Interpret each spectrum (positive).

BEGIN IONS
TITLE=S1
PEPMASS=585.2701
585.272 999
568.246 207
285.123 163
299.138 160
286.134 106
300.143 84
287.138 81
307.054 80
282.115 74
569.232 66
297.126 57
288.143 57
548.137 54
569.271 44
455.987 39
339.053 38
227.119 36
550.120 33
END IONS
Tentative composition C33H37N4O6+. Eluted at 3.4 min.
Peaks: 585.272 C33H37N4O6+ (precursor); 568.246 C33H34N3O6+ (NH3 lost); 300.143 C14H22NO6+; 288.143 C13H22NO6+; 286.134 C19H16N3+; 285.123 C16H17N2O3+; 227.119 C14H15N2O+

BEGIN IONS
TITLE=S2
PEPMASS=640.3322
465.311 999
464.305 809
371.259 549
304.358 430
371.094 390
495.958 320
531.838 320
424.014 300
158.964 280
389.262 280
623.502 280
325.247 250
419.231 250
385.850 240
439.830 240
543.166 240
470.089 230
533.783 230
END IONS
Tentative composition C32H50NO12+. Eluted at 3.1 min.

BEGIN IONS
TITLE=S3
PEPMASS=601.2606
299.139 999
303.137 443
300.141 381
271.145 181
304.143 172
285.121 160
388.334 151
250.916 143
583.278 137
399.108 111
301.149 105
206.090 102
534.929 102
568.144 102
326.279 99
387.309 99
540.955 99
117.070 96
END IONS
Tentative composition C33H37N4O7+. This scan alone may not settle the call. Eluted at 3.6 min.
Peaks: 399.108 C22H15N4O4+; 301.149 C12H21N4O5+; 299.139 C17H19N2O3+; 117.070 C9H9+

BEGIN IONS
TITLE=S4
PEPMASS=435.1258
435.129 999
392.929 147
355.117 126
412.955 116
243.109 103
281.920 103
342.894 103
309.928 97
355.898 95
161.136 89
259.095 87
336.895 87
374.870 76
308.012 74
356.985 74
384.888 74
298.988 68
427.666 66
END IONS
Tentative composition C19H24NaO10+. This scan alone may not settle the call. Eluted at 2.8 min.

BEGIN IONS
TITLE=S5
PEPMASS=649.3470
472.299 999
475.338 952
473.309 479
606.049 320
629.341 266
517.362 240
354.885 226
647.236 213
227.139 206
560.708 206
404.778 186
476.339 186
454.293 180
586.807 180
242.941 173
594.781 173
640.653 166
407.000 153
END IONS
Tentative composition C32H51NNaO11+. The selected precursor is its M+1 isotope peak. Eluted at 3.5 min.

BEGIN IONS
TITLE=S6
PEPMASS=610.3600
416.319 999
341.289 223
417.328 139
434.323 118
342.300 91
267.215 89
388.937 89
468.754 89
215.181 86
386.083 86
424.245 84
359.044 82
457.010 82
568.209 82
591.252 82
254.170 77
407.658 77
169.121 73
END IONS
Tentative composition C32H52NO10+. Eluted at 3.7 min.
Structure candidates for C32H51NO10 [M+H]+, most likely first: CC(CCC(=O)NCC(=O)O)C1CCC2C3CCC4CC(OC5OC(C(=O)O)C(O)C(O)C5O)CCC4(C)C3CCC12C 23%; something else 77%
Peaks: 416.319 C26H42NO3+ (C6H10O7 lost); 342.300 C20H40NO3+; 215.181 C16H23+; 169.121 C10H17O2+

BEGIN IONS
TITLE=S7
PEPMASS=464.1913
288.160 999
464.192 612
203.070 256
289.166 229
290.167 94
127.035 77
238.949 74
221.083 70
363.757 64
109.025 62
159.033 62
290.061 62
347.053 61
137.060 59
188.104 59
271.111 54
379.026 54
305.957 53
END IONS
Ion C23H30NO9+, likely [M+H]+ of C23H29NO9; structure open. This scan alone may not settle the call. Eluted at 3.0 min.
Structure candidates for C23H29NO9 [M+H]+, most likely first: COc1cc(C=CC=CC(=O)N2CCCCC2)ccc1OC1OC(C(=O)O)C(O)C(O)C1O (in silico) 18%; something else 82%
Peaks: 464.192 C23H30NO9+ (precursor); 288.160 C17H22NO3+ (C6H8O6 lost); 271.111 C20H15O+ (C3H15NO8 lost); 203.070 C12H11O3+; 137.060 C8H9O2+

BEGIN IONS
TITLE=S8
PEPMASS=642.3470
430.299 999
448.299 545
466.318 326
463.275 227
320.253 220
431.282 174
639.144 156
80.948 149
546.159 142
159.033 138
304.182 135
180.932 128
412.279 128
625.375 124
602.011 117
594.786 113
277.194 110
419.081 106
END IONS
Tentative composition C32H52NO12+. This scan alone may not settle the call. Eluted at 3.2 min.
Structure candidates for C32H51NO12 [M+H]+, most likely first: CC(CCC(=O)NCC(=O)O)C1CCC2C3C(O)CC4CC(OC5OC(C(=O)O)C(O)C(O)C5O)CCC4(C)C3CC(O)C12C 24%; CC(CCC(=O)NCC(=O)O)C1CCC2C3CCC4CC(OC5OC(C(=O)O)C(O)C(O)C5O)CC(O)C4(C)C3CC(O)C12C 4%; something else 72%
Peaks: 466.318 C26H44NO6+ (C6H8O6 lost); 431.282 C26H39O5+; 430.299 C26H40NO4+; 277.194 C21H25+

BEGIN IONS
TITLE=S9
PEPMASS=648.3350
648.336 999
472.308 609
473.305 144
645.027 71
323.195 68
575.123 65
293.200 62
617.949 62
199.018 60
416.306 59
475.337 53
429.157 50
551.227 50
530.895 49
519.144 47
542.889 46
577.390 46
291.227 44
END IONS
Tentative composition C32H51NNaO11+. This scan alone may not settle the call. Eluted at 3.5 min.
Structure candidates for C32H51NO11 [M+Na]+, most likely first: CC(CCC(=O)NCC(=O)O)C1CCC2C3CCC4CC(OC5OC(C(=O)O)C(O)C(O)C5O)CCC4(C)C3CC(O)C12C (in silico) 6%; Glycochenodeoxycholic acid 3-glucuronide, CC(CCC(=O)NCC(=O)O)C1CCC2C3C(O)CC4CC(OC5OC(C(=O)O)C(O)C(O)C5O)CCC4(C)C3CCC12C 4%; something else 90%
Peaks: 648.336 C32H51NNaO11+ (precursor); 429.157 C21H26NaO8+; 323.195 C20H28NaO2+; 291.227 C17H32NaO2+

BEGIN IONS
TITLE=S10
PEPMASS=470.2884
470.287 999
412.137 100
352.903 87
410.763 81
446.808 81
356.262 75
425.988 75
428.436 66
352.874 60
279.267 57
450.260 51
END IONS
Composition C26H41NNaO5+; not identified further. This ion alone may not settle the call. Eluted at 3.6 min.

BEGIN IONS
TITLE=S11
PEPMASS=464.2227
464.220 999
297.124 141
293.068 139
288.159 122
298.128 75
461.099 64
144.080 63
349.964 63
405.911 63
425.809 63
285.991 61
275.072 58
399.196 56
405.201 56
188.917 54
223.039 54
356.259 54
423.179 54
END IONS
No confident match or formula. Eluted at 3.1 min.

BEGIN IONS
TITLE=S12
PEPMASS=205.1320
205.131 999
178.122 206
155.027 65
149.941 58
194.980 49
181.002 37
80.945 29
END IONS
Composition C10H18N2NaO+; not identified further. This scan alone may not settle the call. Eluted at 3.0 min.

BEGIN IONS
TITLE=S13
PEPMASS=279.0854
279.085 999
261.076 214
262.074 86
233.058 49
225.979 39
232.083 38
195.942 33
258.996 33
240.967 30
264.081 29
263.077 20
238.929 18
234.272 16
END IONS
Tentative composition C12H16NaO6+. This scan alone may not settle the call. Eluted at 2.7 min.

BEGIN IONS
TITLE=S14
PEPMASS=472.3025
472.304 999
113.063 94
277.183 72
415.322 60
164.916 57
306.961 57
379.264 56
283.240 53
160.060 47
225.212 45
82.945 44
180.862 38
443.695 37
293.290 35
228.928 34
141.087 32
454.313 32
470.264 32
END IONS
Composition C26H43NNaO5+; not identified further. This ion alone may not settle the call. Eluted at 3.7 min.

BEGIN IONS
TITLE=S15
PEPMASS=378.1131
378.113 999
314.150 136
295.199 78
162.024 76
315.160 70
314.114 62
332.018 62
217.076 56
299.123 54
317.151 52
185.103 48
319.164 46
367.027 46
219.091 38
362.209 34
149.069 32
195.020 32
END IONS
Ion C17H20N3O5S+, likely [M+H]+ of C17H19N3O5S; structure open. This scan alone may not settle the call. Eluted at 2.8 min.
Structure candidates for C17H19N3O5S [M+H]+, most likely first: COc1ccc2nc(S(=O)(=O)Cc3ncc(CO)c(OC)c3C)[nH]c2c1 8%; COc1ccc2nc(S(=O)Cc3ncc(CO)c(OC)c3CO)[nH]c2c1 (in silico) 4%; COc1ccc2nc(S(=O)Cc3c(CO)c(OC)c(C)c[n+]3[O-])[nH]c2c1 (in silico) 4%; COc1ccc2nc(S(=O)Cc3c(C)c(OC)c(CO)c[n+]3[O-])[nH]c2c1 (in silico) 3%; something else 81%
Peaks: 378.113 C17H20N3O5S+ (precursor); 314.150 C17H20N3O3+ (O2S lost); 219.091 C15H11N2+ (C2H9NO5S lost); 217.076 C15H9N2+ (C2H11NO5S lost)

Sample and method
Organism or sample type: Homo sapiens
Acquired on: maXis
Preparation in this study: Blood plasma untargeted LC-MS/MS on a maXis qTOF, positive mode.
Sample metadata: treatment: probe drugs (omeprazole, dextromethorphan, caffeine, midazolam); method: LC-MS/MS positive mode maXis; clinical group: before antibiotics; time: 360 min after dosing; material: blood plasma
Dataset: INN - Drug Metabolism Blood
Repository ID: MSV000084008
